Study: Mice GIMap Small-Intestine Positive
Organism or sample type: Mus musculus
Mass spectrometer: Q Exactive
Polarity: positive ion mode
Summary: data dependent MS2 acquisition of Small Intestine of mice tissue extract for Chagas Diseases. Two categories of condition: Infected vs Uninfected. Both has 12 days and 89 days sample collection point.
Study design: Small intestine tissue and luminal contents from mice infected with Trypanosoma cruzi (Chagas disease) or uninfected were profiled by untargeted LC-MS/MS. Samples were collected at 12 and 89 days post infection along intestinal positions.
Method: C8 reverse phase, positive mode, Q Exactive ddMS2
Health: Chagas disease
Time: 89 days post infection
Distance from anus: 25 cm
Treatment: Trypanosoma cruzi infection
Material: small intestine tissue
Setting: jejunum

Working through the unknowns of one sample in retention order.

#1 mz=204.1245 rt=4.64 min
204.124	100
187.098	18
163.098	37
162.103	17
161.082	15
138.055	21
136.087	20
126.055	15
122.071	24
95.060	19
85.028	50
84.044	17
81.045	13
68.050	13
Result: Best ion formula, uncertain: C10H14N5+.
Peak formulas, by exact mass: 68.050: C4H6N+ | 81.045: C4H5N2+ | 95.060: C5H7N2+ | 122.071: C6H8N3+ | 136.087: C7H10N3+ | 161.082: C8H9N4+ | 162.103: C9H12N3+ | 163.098: C8H11N4+ | 187.098: C10H11N4+ | 204.124: C10H14N5+ precursor

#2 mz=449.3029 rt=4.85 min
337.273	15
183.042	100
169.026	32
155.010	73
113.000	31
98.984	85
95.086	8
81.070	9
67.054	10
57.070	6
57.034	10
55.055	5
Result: Best ion formula, uncertain: C23H46O6P+. A better scan would help confirm this.
Peak formulas, by exact mass: 55.055: C4H7+ | 57.034: C3H5O+ | 57.070: C4H9+ | 67.054: C5H7+ | 81.070: C6H9+ | 95.086: C7H11+ | 98.984: H4O4P+ | 113.000: CH6O4P+ | 155.010: C3H8O5P+ | 169.026: C4H10O5P+ | 183.042: C5H12O5P+ | 337.273: C21H37O3+

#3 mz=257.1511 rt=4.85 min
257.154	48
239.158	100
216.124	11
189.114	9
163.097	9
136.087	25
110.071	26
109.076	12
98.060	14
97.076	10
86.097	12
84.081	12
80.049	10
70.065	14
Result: Best ion formula, uncertain: C13H17N6+. Another ion of the same compound would help confirm this.
Peak formulas, by exact mass: 70.065: C4H8N+ | 80.049: C5H6N+ | 84.081: C5H10N+ | 86.097: C5H12N+ | 97.076: C5H9N2+ | 109.076: C6H9N2+ | 110.071: C5H8N3+ | 136.087: C7H10N3+ | 163.097: C8H11N4+ | 189.114: C10H13N4+ | 216.124: C11H14N5+ | 257.154: C13H17N6+ precursor

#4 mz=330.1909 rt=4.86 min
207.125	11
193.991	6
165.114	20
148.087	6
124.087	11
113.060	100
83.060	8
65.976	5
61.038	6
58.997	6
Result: Fragments with one fitting formula: 148.087 C8H10N3+, 124.087 C6H10N3+, 113.060 C6H9O2+, 83.060 C4H7N2+. Ranked ion formulas (unconfirmed): C16H28NO6+ (49% of fragment height). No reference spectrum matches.

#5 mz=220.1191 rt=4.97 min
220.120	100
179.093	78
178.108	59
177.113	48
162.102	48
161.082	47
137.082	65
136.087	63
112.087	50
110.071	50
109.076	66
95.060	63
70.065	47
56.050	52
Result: Best ion formula, uncertain: C10H14N5O+. A better scan would help confirm this.
Peak formulas, by exact mass: 56.050: C3H6N+ | 70.065: C4H8N+ | 95.060: C5H7N2+ | 109.076: C6H9N2+ | 110.071: C5H8N3+ | 112.087: C5H10N3+ | 136.087: C7H10N3+ | 137.082: C6H9N4+ | 161.082: C8H9N4+ | 162.102: C9H12N3+ | 178.108: C8H12N5+ | 179.093: C8H11N4O+ | 220.120: C10H14N5O+ precursor

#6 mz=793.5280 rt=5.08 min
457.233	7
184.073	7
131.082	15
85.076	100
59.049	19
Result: Fragments with one fitting formula: 131.082 C5H11N2O2+, 85.076 C4H9N2+, 59.049 C3H7O+. No confident formula. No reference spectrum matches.

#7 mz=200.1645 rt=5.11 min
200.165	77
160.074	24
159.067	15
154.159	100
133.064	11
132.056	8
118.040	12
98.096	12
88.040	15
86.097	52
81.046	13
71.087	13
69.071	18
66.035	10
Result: Best ion formula, uncertain: C11H22NO2+. The call may need more than this one scan.

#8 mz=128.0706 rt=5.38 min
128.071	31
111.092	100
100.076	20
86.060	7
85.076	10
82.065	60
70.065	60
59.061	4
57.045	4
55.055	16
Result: Ion formula C6H10NO2+; adduct and structure open. Class: Carboxylic acids and derivatives.
Candidates, with the chance of each: N-Isobutyrylglycine, CC(C)C(=O)NCC(=O)O as [M+H-H2O]+ 0.11 | N-butyrylglycine, CCCC(=O)NCC(=O)O as [M+H-H2O]+ 0.04 | Baikiain, O=C(O)C1CC=CCN1 as [M+H]+ 0.03 | other 0.82
Peak formulas, by exact mass: 55.055: C4H7+ | 70.065: C4H8N+ | 82.065: C5H8N+ | 86.060: C4H8NO+ | 100.076: C5H10NO+ | 128.071: C6H10NO2+ precursor

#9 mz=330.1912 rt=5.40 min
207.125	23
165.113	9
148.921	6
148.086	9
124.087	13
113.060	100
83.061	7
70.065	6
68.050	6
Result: Fragments with one fitting formula: 124.087 C6H10N3+, 113.060 C6H9O2+, 83.061 C4H7N2+, 70.065 C4H8N+, 68.050 C4H6N+. Ranked ion formulas (unconfirmed): C16H28NO6+ (57% of fragment height). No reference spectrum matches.

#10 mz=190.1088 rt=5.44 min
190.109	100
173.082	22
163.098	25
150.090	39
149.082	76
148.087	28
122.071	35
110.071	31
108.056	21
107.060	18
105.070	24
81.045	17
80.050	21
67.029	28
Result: Ion formula C9H12N5+; adduct and structure open. A better scan would help confirm this.
Peak formulas, by exact mass: 67.029: C3H3N2+ | 80.050: C5H6N+ | 81.045: C4H5N2+ | 107.060: C6H7N2+ | 108.056: C5H6N3+ | 110.071: C5H8N3+ | 122.071: C6H8N3+ | 148.087: C8H10N3+ | 149.082: C7H9N4+ | 150.090: C7H10N4+• | 163.098: C8H11N4+ | 173.082: C9H9N4+ | 190.109: C9H12N5+ precursor

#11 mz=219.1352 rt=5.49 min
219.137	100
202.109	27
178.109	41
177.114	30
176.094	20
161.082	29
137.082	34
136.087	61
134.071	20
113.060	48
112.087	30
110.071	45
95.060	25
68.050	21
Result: Possibly a dimer of the ion at 110.071. Losses from the precursor: NH3 to 202.109. Fragments with one fitting formula: 161.082 C8H9N4+, 137.082 C6H9N4+, 136.087 C7H10N3+, 134.071 C7H8N3+, 113.060 C6H9O2+, 112.087 C5H10N3+, 110.071 C5H8N3+, 68.050 C4H6N+. Often a marker: 110.071 (histidine immonium); isomers are possible. No confident formula. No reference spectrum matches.

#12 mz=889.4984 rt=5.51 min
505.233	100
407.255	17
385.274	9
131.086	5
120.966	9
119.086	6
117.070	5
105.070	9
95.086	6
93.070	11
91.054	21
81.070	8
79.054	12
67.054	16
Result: Best ion formula, uncertain: C50H75NaO10P+.
Peak formulas, by exact mass: 67.054: C5H7+ | 79.054: C6H7+ | 81.070: C6H9+ | 91.054: C7H7+ | 93.070: C7H9+ | 95.086: C7H11+ | 105.070: C8H9+ | 117.070: C9H9+ | 119.086: C9H11+ | 131.086: C10H11+ | 385.274: C25H37O3+ | 505.233: C25H39NaO7P+

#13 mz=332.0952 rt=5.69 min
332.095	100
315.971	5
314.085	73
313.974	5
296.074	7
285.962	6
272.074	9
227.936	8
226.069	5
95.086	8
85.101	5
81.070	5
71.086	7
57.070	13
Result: Tentatively CC(=O)NC1CC(O)(C(=O)O)OC(C(O)C(O)CO)C1O or a related isomer (C11H19NO9, [M+Na]+).
Candidates for C11H19NO9 [M+Na]+, with the chance of each: N-acetylneuraminate, CC(=O)NC1C(O)CC(O)(C(=O)O)OC1C(O)C(O)CO 0.30 | CC(=O)NC(O)(CC(=O)C(=O)O)CC(O)C(O)C(O)CO 0.13 | CC(=O)N(O)C1C(O)CC(O)(C(=O)O)OC1CC(O)CO 0.08 | CC(=O)NC1CC(O)(C(=O)O)OC(C(O)C(O)CO)C1O 0.05 | other 0.44
Peak formulas, by exact mass: 57.070: C4H9+ | 71.086: C5H11+ | 81.070: C6H9+ | 85.101: C6H13+ | 95.086: C7H11+ | 226.069: C8H13NNaO5+ | 272.074: C9H15NNaO7+ | 314.085: C11H17NNaO8+ | 332.095: C11H19NNaO9+ precursor

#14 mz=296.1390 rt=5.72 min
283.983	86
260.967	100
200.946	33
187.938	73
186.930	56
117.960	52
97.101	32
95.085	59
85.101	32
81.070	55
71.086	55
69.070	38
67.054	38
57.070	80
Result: Fragments with one fitting formula: 97.101 C7H13+, 95.085 C7H11+, 85.101 C6H13+, 81.070 C6H9+, 71.086 C5H11+, 69.070 C5H9+, 67.054 C5H7+, 57.070 C4H9+. No confident formula. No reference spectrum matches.

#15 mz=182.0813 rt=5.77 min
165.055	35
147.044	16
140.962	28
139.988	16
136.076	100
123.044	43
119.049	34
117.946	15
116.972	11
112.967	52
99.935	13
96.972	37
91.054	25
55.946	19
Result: Likely Tyrosine, NC(Cc1ccc(O)cc1)C(=O)O (C9H11NO3, [M+H]+).
Candidates for C9H11NO3 [M+H]+, with the chance of each: Tyrosine, NC(Cc1ccc(O)cc1)C(=O)O 0.79 | other 0.21
Peak formulas, by exact mass: 91.054: C7H7+ benzyl/tropylium | 119.049: C8H7O+ | 123.044: C7H7O2+ | 136.076: C8H10NO+ tyrosine immonium | 147.044: C9H7O2+ | 165.055: C9H9O3+

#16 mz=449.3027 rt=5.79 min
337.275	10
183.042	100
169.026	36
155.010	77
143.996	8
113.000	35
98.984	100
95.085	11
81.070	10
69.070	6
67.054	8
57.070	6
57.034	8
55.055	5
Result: Best ion formula, uncertain: C23H46O6P+. A better scan would help confirm this.
Peak formulas, by exact mass: 55.055: C4H7+ | 57.034: C3H5O+ | 57.070: C4H9+ | 67.054: C5H7+ | 69.070: C5H9+ | 81.070: C6H9+ | 95.085: C7H11+ | 98.984: H4O4P+ | 113.000: CH6O4P+ | 155.010: C3H8O5P+ | 169.026: C4H10O5P+ | 183.042: C5H12O5P+

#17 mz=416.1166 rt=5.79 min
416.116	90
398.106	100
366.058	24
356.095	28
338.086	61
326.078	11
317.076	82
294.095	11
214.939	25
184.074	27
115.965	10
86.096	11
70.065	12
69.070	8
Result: C15H23NNaO11+; most likely C15H23NO11 as [M+Na]+. No structure assigned. Another ion of the same compound would help confirm this.
Peak formulas, by exact mass: 69.070: C5H9+ | 70.065: C4H8N+ | 86.096: C5H12N+ | 184.074: C10H11NNaO+ | 294.095: C12H17NNaO6+ | 338.086: C15H16NO8+ | 356.095: C13H19NNaO9+ | 398.106: C15H21NNaO10+ | 416.116: C15H23NNaO11+ precursor

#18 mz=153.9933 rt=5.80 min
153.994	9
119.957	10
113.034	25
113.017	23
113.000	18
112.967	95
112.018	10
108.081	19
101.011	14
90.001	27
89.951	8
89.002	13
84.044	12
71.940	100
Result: Reads as iron adduct ion (FeC3H6N4+). A better scan would help confirm this.

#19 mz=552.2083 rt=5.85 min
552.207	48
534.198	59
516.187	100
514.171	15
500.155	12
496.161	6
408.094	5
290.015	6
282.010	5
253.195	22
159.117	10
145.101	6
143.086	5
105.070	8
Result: Losses from the precursor: H2O to 534.198, 2 H2O to 516.187. Ranked ion formulas (unconfirmed): C26H34NO12+ (94% of fragment height); C27H38NO7S2+ (94% of fragment height). Under C26H34NO12+: assigned ions: 534.198 C26H32NO11+, 516.187 C26H30NO10+, 500.155 C25H26NO10+, 408.094 C18H18NO10+, 290.015 C9H8NO10+, 282.010 C7H8NO11+, 253.195 C19H25+, 159.117 C12H15+, 145.101 C11H13+, 143.086 C11H11+, 105.070 C8H9+. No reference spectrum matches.

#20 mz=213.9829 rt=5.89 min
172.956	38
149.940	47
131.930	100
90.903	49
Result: Likely inorganic or metal-containing ion.

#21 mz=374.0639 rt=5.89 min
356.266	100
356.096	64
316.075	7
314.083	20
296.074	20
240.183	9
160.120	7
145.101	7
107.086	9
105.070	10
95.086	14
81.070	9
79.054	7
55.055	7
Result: Fragments with one fitting formula: 145.101 C11H13+, 107.086 C8H11+, 105.070 C8H9+, 95.086 C7H11+, 81.070 C6H9+, 79.054 C6H7+, 55.055 C4H7+. No confident formula. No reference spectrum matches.

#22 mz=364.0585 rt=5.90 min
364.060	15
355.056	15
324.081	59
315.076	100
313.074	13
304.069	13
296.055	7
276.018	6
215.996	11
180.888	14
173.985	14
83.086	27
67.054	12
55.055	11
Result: Fragments with one fitting formula: 83.086 C6H11+, 67.054 C5H7+, 55.055 C4H7+. No confident formula. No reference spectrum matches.

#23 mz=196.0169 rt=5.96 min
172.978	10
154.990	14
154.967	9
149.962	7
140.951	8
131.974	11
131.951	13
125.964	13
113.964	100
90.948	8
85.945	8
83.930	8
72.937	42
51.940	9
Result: Likely inorganic or metal-containing ion.

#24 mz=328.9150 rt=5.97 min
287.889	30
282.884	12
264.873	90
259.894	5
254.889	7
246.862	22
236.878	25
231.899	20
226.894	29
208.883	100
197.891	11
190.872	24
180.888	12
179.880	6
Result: Likely inorganic or metal-containing ion.

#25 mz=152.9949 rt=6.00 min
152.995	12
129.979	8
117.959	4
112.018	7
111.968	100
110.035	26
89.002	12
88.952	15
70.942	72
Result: Likely inorganic or metal-containing ion. A better scan would help confirm this.

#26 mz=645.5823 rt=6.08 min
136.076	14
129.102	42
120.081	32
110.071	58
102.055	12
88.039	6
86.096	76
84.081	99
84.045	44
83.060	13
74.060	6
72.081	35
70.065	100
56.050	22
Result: Fragments with one fitting formula: 136.076 C8H10NO+, 129.102 C6H13N2O+, 120.081 C8H10N+, 110.071 C5H8N3+, 102.055 C4H8NO2+, 88.039 C3H6NO2+, 86.096 C5H12N+, 84.081 C5H10N+, 84.045 C4H6NO+, 83.060 C4H7N2+, 74.060 C3H8NO+, 72.081 C4H10N+, 70.065 C4H8N+, 56.050 C3H6N+. Often a marker: 120.081 (phenylalanine immonium), 110.071 (histidine immonium), 86.096 (leucine or isoleucine immonium); isomers are possible. No confident formula. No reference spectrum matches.

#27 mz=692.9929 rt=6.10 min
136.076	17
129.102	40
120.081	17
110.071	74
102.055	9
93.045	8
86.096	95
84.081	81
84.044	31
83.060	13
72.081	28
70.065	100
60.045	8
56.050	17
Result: Fragments with one fitting formula: 136.076 C8H10NO+, 129.102 C6H13N2O+, 120.081 C8H10N+, 110.071 C5H8N3+, 102.055 C4H8NO2+, 93.045 C5H5N2+, 86.096 C5H12N+, 84.081 C5H10N+, 84.044 C4H6NO+, 83.060 C4H7N2+, 72.081 C4H10N+, 70.065 C4H8N+, 60.045 C2H6NO+, 56.050 C3H6N+. Often a marker: 136.076 (tyrosine immonium), 120.081 (phenylalanine immonium), 110.071 (histidine immonium); isomers are possible. No confident formula. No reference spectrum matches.

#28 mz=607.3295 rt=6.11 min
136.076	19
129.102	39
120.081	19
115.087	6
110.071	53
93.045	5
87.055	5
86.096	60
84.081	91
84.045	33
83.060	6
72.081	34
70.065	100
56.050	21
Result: Fragments with one fitting formula: 136.076 C8H10NO+, 129.102 C6H13N2O+, 120.081 C8H10N+, 115.087 C5H11N2O+, 110.071 C5H8N3+, 87.055 C3H7N2O+, 86.096 C5H12N+, 84.081 C5H10N+, 84.045 C4H6NO+, 83.060 C4H7N2+, 72.081 C4H10N+, 70.065 C4H8N+, 56.050 C3H6N+. Often a marker: 136.076 (tyrosine immonium), 120.081 (phenylalanine immonium), 110.071 (histidine immonium); isomers are possible. Ranked ion formulas (unconfirmed): C25H47N6O11+ (100% of fragment height). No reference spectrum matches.

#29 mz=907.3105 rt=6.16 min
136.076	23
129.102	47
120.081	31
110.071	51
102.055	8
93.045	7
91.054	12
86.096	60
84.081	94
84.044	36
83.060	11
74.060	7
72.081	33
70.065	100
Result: Fragments with one fitting formula: 136.076 C8H10NO+, 129.102 C6H13N2O+, 120.081 C8H10N+, 110.071 C5H8N3+, 102.055 C4H8NO2+, 93.045 C5H5N2+, 91.054 C7H7+, 86.096 C5H12N+, 84.081 C5H10N+, 84.044 C4H6NO+, 83.060 C4H7N2+, 74.060 C3H8NO+, 72.081 C4H10N+, 70.065 C4H8N+. Often a marker: 136.076 (tyrosine immonium), 120.081 (phenylalanine immonium), 110.071 (histidine immonium); isomers are possible. No confident formula. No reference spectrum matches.
